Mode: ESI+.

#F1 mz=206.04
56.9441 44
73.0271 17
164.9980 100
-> Likely inorganic or metal-containing ion. This scan alone may not settle the call. (p = 0.78). RT = 169 s

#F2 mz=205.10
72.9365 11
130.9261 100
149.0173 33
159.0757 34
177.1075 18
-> Likely inorganic or metal-containing ion. This scan alone may not settle the call. (p = 0.78). RT = 167 s

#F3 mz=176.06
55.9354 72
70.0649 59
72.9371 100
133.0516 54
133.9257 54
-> Likely inorganic or metal-containing ion. This scan alone may not settle the call. (p = 0.78). RT = 166 s

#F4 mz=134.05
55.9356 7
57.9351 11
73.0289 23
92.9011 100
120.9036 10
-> Likely inorganic or metal-containing ion. This scan alone may not settle the call. (p = 0.78). RT = 167 s

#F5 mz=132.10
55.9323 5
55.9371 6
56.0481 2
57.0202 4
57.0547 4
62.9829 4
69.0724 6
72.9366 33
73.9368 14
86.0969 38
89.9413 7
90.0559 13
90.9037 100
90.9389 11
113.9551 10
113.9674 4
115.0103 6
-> No formula scored well. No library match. The spectrum may be mixed. RT = 167 s

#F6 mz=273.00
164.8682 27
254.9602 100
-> Likely inorganic or metal-containing ion. This scan alone may not settle the call. (p = 0.78). RT = 168 s

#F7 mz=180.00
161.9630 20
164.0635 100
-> Likely inorganic or metal-containing ion. This scan alone may not settle the call. (p = 0.78). RT = 168 s

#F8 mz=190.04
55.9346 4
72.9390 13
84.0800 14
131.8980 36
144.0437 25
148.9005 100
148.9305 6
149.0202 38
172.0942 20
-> Likely inorganic or metal-containing ion. (p = 0.80). RT = 169 s

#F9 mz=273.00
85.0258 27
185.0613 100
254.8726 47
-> Likely inorganic or metal-containing ion. This scan alone may not settle the call. (p = 0.78). RT = 166 s

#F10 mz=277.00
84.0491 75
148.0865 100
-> Likely inorganic or metal-containing ion. This scan alone may not settle the call. (p = 0.78). RT = 168 s

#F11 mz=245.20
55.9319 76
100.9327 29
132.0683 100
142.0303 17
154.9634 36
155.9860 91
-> Likely inorganic or metal-containing ion. This scan alone may not settle the call. (p = 0.78). RT = 168 s

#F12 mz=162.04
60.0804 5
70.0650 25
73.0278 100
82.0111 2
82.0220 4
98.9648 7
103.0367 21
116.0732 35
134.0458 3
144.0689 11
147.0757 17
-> No formula scored well. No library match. RT = 166 s

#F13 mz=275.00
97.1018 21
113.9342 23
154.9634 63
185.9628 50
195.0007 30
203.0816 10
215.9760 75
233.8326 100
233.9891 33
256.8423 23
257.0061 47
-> Likely inorganic or metal-containing ion. This scan alone may not settle the call. (p = 0.78). RT = 168 s

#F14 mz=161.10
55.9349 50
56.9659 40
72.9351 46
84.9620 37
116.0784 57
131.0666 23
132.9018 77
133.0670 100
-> Likely inorganic or metal-containing ion. This scan alone may not settle the call. (p = 0.78). RT = 167 s

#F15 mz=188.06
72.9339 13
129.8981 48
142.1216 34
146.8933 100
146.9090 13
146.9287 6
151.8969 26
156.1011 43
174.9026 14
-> Likely inorganic or metal-containing ion. (p = 0.80). RT = 169 s

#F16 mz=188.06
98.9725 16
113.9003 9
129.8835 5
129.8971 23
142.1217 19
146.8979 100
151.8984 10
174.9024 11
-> Likely inorganic or metal-containing ion. (p = 0.80). RT = 166 s

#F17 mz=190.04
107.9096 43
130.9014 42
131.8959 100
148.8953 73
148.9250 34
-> Likely inorganic or metal-containing ion. This scan alone may not settle the call. (p = 0.78). RT = 166 s

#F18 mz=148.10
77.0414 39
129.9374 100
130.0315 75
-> Likely inorganic or metal-containing ion. This scan alone may not settle the call. (p = 0.78) The spectrum may be mixed. RT = 167 s

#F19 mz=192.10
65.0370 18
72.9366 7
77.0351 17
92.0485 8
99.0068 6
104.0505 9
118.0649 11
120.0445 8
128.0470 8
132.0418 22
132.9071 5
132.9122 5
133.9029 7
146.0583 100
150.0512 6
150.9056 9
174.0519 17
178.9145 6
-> Likely inorganic or metal-containing ion. This scan alone may not settle the call. (p = 0.78). RT = 167 s

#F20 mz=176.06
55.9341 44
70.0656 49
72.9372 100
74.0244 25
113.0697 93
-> Likely inorganic or metal-containing ion. This scan alone may not settle the call. (p = 0.78). RT = 169 s

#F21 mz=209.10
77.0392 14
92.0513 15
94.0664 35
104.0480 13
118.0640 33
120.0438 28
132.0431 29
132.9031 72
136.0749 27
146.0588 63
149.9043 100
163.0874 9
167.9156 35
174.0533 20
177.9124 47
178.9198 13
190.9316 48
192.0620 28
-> Likely inorganic or metal-containing ion. This scan alone may not settle the call. (p = 0.78). RT = 168 s

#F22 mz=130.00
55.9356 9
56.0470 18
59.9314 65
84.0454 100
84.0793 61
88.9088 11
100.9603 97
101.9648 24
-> Likely inorganic or metal-containing ion. This scan alone may not settle the call. (p = 0.78). RT = 168 s

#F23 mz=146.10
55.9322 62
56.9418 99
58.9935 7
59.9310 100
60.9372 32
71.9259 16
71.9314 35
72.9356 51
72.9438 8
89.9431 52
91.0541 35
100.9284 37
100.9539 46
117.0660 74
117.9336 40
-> Likely inorganic or metal-containing ion. (p = 0.80). RT = 167 s

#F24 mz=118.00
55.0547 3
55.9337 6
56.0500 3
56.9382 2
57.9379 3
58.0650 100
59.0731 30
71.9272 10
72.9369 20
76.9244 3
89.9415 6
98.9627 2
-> Likely inorganic or metal-containing ion. (p = 0.80). RT = 167 s

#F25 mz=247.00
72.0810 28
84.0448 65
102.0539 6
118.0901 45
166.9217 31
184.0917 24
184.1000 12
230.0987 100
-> Likely inorganic or metal-containing ion. This scan alone may not settle the call. (p = 0.78). RT = 168 s

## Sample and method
Source: Mus musculus
MS platform: ABI Sciex 5600 TripleTOF
Study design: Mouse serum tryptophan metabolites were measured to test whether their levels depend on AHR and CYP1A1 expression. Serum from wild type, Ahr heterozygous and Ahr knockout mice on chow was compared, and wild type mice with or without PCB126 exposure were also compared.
Sample: material: serum; treatment: none (chow diet); genotype: Ahr heterozygous (Ahr+/-); chromatography: Reversed phase; ACQUITY UPLC BEH C18 (100 x 2.1mm,1.7um)
Project: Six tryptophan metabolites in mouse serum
